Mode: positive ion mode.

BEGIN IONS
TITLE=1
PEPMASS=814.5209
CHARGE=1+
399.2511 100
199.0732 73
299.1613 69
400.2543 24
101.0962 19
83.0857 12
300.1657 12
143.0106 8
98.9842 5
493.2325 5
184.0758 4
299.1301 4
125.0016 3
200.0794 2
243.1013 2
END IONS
[2M+NH4]+ of C18H39O7P; best candidate, uncertain: Tri(butoxyethyl)phosphate, CCCCOCCOP(=O)(OCCOCCCC)OCCOCCCC. Class: Organic phosphoric acids and derivatives. Another ion of the same compound would help confirm this. Elutes at 5.3 min.
Assigned peaks: 399.2511 = C18H40O7P+; 299.1613 = C12H28O6P+; 199.0732 = C6H16O5P+; 184.0758 = C12H10NO+; 143.0106 = C2H8O5P+; 101.0962 = C6H13O+; 98.9842 = H4O4P+; 83.0857 = C6H11+

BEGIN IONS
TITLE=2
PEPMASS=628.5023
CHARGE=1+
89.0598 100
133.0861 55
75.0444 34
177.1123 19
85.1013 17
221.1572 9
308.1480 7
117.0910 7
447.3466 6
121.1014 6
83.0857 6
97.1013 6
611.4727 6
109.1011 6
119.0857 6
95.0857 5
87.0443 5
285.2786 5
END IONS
Tentatively CCCCCCCCCCCCCCOCCOCCOCCOCCOCCOCCOCCOCCOCCO or a related isomer (C32H66O10, [M+NH4]+). Class: Organooxygen compounds. Elutes at 5.7 min.
Assigned peaks: 611.4727 = C32H67O10+ (NH3 lost); 285.2786 = C18H37O2+; 177.1123 = C8H17O4+; 133.0861 = C6H13O3+; 121.1014 = C9H13+; 119.0857 = C9H11+; 117.0910 = C6H13O2+; 109.1011 = C8H13+; 97.1013 = C7H13+; 95.0857 = C7H11+; 89.0598 = C4H9O2+; 87.0443 = C4H7O2+; 85.1013 = C6H13+; 83.0857 = C6H11+; 75.0444 = C3H7O2+
Possible structures for C32H66O10 [M+NH4]+ (probability): CCCCCCCCCCCCCCOCCOCCOCCOCCOCCOCCOCCOCCOCCO 0.64; something else 0.36

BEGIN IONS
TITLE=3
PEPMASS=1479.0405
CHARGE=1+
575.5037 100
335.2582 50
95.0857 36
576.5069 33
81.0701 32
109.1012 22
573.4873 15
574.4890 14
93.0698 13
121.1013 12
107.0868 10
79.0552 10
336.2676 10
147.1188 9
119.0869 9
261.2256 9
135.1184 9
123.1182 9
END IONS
Low-mass fragments fit 121.1013 C9H13+, 109.1012 C8H13+, 95.0857 C7H11+, 93.0698 C7H9+, 81.0701 C6H9+. Elutes at 6.2 min.

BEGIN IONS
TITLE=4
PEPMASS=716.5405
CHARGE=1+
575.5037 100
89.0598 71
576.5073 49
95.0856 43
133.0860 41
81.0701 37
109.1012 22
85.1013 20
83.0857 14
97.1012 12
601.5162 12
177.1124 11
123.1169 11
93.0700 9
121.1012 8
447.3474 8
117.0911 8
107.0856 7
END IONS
Low-mass fragments fit 133.0860 C6H13O3+, 123.1169 C9H15+, 121.1012 C9H13+, 117.0911 C6H13O2+, 109.1012 C8H13+, 107.0856 C8H11+, 97.1012 C7H13+, 95.0856 C7H11+, 93.0700 C7H9+, 89.0598 C4H9O2+, 85.1013 C6H13+, 83.0857 C6H11+, 81.0701 C6H9+. Commonly read as 133.0860 (polyethylene glycol unit), 89.0598 (polyethylene glycol unit), though other structures fit. Elutes at 5.7 min.

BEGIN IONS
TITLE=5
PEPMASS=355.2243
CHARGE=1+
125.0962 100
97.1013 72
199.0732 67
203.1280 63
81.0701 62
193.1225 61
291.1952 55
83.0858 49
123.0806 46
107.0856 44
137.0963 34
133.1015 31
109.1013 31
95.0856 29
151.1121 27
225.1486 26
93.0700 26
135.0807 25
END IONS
Tentative composition C21H32NaO3+. Elutes at 5.3 min.
Assigned peaks: 291.1952 = C18H27O3+ (C3H5Na lost); 225.1486 = C13H21O3+ (C8H11Na lost); 199.0732 = C11H12NaO2+ (C10H20O lost); 193.1225 = C12H17O2+ (C9H15NaO lost); 151.1121 = C10H15O+; 137.0963 = C9H13O+; 135.0807 = C9H11O+; 133.1015 = C10H13+; 125.0962 = C8H13O+; 123.0806 = C8H11O+; 109.1013 = C8H13+; 107.0856 = C8H11+; 97.1013 = C7H13+; 95.0856 = C7H11+; 93.0700 = C7H9+; 83.0858 = C6H11+; 81.0701 = C6H9+
Possible structures for C21H32O3 [M+Na]+ (probability): Alfaxalone, CC(=O)C1CCC2C3CCC4CC(O)CCC4(C)C3C(=O)CC12C 0.31; 5beta-dihydrodeoxycorticosterone, CC12CCC(=O)CC1CCC1C2CCC2(C)C(C(=O)CO)CCC12 0.03; something else 0.66

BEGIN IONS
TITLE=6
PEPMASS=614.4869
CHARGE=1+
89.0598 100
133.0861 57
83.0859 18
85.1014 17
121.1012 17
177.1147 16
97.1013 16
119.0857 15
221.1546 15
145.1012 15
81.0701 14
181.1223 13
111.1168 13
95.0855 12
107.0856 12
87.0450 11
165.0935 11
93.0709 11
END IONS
C31H68NO10+; most likely C31H64O10 as [M+NH4]+. No structure assigned. Elutes at 5.6 min.
Assigned peaks: 221.1546 = C14H21O2+; 181.1223 = C11H17O2+; 177.1147 = C11H15NO+•; 145.1012 = C11H13+; 133.0861 = C6H13O3+; 121.1012 = C9H13+; 119.0857 = C9H11+; 111.1168 = C8H15+; 107.0856 = C8H11+; 97.1013 = C7H13+; 95.0855 = C7H11+; 93.0709 = C7H9+; 89.0598 = C4H9O2+; 87.0450 = C4H7O2+; 85.1014 = C6H13+; 83.0859 = C6H11+; 81.0701 = C6H9+
Possible structures for C31H64O10 [M+NH4]+ (probability): CCCCCCCCCCCCCOCCOCCOCCOCCOCCOCCOCCOCCOCCO 0.18; CC(C)CCCCCCCCCCOCCOCCOCCOCCOCCOCCOCCOCCOCCO 0.07; something else 0.75

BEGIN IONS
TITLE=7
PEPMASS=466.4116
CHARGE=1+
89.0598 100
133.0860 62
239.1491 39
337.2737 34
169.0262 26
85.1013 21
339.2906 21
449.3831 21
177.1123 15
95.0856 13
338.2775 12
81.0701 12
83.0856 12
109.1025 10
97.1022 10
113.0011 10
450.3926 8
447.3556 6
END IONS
Tentatively CCCCCCCCCCCCCCCOCCOCCOCCOCCOCCO or a related isomer (C25H52O6, [M+NH4]+). Elutes at 5.8 min.
Assigned peaks: 449.3831 = C25H53O6+ (NH3 lost); 239.1491 = C10H23O6+; 97.1022 = C7H13+; 95.0856 = C7H11+; 85.1013 = C6H13+; 83.0856 = C6H11+; 81.0701 = C6H9+
Possible structures for C25H52O6 [M+NH4]+ (probability): CCCCCCCCCCCCCCCOCCOCCOCCOCCOCCO 0.50; something else 0.50

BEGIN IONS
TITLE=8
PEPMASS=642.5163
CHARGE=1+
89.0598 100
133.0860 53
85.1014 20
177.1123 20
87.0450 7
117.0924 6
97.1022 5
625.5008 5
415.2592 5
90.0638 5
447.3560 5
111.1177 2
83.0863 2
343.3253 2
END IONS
Tentatively CCCCCCCCCCCCCCCOCCOCCOCCOCCOCCOCCOCCOCCOCCO or a related isomer (C33H68O10, [M+NH4]+). Class: Organooxygen compounds. Elutes at 5.8 min.
Assigned peaks: 177.1123 = C8H17O4+; 133.0860 = C6H13O3+; 97.1022 = C7H13+; 89.0598 = C4H9O2+; 87.0450 = C4H7O2+; 85.1014 = C6H13+
Possible structures for C33H68O10 [M+NH4]+ (probability): CCCCCCCCCCCCCCCOCCOCCOCCOCCOCCOCCOCCOCCOCCO 0.51; something else 0.49

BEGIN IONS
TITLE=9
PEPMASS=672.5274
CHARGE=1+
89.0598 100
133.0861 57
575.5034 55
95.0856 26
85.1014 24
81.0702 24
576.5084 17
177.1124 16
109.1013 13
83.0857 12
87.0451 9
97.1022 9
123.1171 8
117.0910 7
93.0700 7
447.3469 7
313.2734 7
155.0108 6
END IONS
Tentative composition C34H74NO11+. Elutes at 5.7 min.
Assigned peaks: 313.2734 = C19H37O3+; 177.1124 = C8H17O4+; 133.0861 = C6H13O3+; 123.1171 = C9H15+; 117.0910 = C6H13O2+; 109.1013 = C8H13+; 97.1022 = C7H13+; 95.0856 = C7H11+; 93.0700 = C7H9+; 89.0598 = C4H9O2+; 87.0451 = C4H7O2+; 85.1014 = C6H13+; 83.0857 = C6H11+; 81.0702 = C6H9+
Possible structures for C34H70O11 [M+NH4]+ (probability): CCCCCCCCCCCCCCOCCOCCOCCOCCOCCOCCOCCOCCOCCOCCO 0.19; something else 0.81

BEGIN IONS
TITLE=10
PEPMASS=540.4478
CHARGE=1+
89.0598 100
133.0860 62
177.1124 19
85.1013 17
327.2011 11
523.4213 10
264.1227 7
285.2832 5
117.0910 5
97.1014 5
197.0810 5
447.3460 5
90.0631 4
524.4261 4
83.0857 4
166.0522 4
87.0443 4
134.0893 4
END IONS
Tentatively CCCCCCCCCCCCCCOCCOCCOCCOCCOCCOCCOCCO or a related isomer (C28H58O8, [M+NH4]+). Elutes at 5.7 min.
Assigned peaks: 523.4213 = C28H59O8+ (NH3 lost); 327.2011 = C14H31O8+; 197.0810 = C10H13O4+; 117.0910 = C6H13O2+; 97.1014 = C7H13+; 85.1013 = C6H13+; 83.0857 = C6H11+
Possible structures for C28H58O8 [M+NH4]+ (probability): CCCCCCCCCCCCCCOCCOCCOCCOCCOCCOCCOCCO 0.52; something else 0.48

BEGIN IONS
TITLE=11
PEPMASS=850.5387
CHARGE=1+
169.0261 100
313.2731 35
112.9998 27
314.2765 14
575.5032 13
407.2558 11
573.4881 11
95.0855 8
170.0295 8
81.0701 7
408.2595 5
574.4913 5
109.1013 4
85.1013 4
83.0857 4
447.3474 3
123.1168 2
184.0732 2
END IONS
Low-mass fragments fit 95.0855 C7H11+, 81.0701 C6H9+. Elutes at 5.4 min.

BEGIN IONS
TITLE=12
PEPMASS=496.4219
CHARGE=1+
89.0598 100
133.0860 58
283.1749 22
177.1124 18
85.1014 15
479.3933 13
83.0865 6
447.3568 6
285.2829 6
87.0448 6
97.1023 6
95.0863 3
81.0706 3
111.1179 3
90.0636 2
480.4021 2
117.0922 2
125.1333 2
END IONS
Low-mass fragments fit 133.0860 C6H13O3+, 89.0598 C4H9O2+, 87.0448 C4H7O2+, 85.1014 C6H13+. Commonly read as 133.0860 (polyethylene glycol unit), 89.0598 (polyethylene glycol unit), though other structures fit. Elutes at 5.7 min.

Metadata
Source: Zea mays
Acquired on: Q-Exactive
Study design: Corn tissue was incubated with Bacillus subtilis and compared with untreated control corn. Plant tissues were dissected and extracted with methanol for untargeted LC-MS/MS profiling, with samples arranged in multi-well plates.
Preparation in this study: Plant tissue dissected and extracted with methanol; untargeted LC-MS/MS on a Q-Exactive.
Treatment: untreated control
Material: corn plant tissue
Extract: methanol
Project: Corn-Bacillus Interaction V
Accession: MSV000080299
